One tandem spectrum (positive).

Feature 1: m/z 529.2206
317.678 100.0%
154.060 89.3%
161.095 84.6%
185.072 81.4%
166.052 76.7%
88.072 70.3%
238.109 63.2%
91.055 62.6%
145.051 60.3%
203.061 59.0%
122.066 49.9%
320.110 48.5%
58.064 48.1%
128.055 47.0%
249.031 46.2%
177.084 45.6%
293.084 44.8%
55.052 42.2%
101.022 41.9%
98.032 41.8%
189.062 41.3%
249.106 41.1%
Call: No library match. No confident formula. By mass alone: 58.064 C3H8N+, 55.052 C4H7+. Elutes at 0.9 min.

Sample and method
Species: Antarctic bacteria
Instrument: Agilent QTOF
Run details: medium: CGA
Dataset: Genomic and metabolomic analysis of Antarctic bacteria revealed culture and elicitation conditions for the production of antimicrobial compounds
